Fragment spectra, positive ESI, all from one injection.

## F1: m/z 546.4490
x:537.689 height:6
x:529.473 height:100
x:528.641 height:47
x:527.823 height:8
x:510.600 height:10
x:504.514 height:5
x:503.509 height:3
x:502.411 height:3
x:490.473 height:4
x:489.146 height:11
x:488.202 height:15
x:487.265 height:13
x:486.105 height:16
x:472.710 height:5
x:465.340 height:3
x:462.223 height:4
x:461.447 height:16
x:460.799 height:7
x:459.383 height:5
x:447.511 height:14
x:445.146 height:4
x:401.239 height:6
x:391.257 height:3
Best ion formula, uncertain: C34H60NO4+. A better scan would help confirm this. Some main peaks are unassigned, so the spectrum may be mixed. Retention 77.6 min.

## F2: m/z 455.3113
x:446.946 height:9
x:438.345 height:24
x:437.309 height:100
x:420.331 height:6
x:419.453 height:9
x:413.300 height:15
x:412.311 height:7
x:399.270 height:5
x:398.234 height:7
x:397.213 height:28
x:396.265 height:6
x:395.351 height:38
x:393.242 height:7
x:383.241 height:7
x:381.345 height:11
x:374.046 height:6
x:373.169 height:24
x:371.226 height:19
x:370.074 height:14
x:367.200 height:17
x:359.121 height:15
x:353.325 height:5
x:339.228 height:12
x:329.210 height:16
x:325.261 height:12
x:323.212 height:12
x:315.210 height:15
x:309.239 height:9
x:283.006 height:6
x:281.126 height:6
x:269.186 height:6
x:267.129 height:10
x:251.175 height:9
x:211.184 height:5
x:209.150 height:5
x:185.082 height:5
Best ion formula, uncertain: C27H44NaO4+. This ion alone may not settle the call. Retention 77.7 min.

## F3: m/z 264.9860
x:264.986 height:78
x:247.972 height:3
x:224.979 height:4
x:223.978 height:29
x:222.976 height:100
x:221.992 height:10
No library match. Candidate ion formulas, none certain: C4H11O9P2+ 0.18. Precursor loses C2H2O to 222.976. Retention 77.8 min.

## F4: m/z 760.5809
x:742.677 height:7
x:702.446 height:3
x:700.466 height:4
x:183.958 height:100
Best ion formula, uncertain: C42H83NO8P+. A better scan would help confirm this. Some main peaks are unassigned, so the spectrum may be mixed. Retention 77.7 min.

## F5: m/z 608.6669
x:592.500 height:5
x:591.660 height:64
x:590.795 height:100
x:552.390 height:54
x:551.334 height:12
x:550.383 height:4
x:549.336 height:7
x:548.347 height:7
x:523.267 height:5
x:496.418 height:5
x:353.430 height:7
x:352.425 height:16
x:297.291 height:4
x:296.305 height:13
Reads as inorganic or metal-containing ion. Confidence 0.80. Retention 78.0 min.

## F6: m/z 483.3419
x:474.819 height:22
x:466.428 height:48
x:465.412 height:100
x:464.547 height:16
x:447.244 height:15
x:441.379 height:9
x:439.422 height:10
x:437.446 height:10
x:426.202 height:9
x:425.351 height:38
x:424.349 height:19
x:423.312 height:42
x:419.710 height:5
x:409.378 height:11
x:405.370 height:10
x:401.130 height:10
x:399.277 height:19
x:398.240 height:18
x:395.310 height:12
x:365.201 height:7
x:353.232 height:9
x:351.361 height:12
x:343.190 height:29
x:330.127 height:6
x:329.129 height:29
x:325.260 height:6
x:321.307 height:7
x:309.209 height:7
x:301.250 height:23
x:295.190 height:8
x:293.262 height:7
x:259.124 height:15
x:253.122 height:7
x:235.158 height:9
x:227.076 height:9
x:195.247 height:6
Best ion formula, uncertain: C29H48NaO4+. This ion alone may not settle the call. Retention 77.9 min.

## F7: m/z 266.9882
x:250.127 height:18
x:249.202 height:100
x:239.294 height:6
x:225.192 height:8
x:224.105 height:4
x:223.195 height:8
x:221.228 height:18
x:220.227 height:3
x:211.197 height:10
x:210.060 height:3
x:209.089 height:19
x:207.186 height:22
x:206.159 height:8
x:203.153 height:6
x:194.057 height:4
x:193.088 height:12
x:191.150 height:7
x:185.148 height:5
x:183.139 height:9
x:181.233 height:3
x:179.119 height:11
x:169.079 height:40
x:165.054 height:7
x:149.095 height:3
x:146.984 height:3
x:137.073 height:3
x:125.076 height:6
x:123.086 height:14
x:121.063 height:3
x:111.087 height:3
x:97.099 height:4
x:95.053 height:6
Reads as inorganic or metal-containing ion. A better scan would help confirm this. Confidence 0.78. Retention 77.8 min.

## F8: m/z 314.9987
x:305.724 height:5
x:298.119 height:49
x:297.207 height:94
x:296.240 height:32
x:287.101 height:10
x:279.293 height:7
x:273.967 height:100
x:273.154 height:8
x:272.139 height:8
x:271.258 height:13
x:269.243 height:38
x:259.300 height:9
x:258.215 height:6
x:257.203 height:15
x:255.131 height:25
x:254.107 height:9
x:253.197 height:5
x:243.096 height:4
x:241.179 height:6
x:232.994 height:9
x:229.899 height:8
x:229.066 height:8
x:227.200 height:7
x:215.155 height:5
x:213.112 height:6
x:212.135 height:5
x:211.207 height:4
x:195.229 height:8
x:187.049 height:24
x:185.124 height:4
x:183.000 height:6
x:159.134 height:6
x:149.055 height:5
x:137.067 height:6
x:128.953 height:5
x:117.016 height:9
Reads as inorganic or metal-containing ion. A better scan would help confirm this. Confidence 0.78. Retention 77.7 min.

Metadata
Source: Homo sapiens
Mass spectrometer: LTQ Orbitrap Velos
Time: 0 hours
Material: Calu-3 2B4 cells
Method: lipidomics, positive mode
Treatment: MERS-CoV expressing RFP infection
Data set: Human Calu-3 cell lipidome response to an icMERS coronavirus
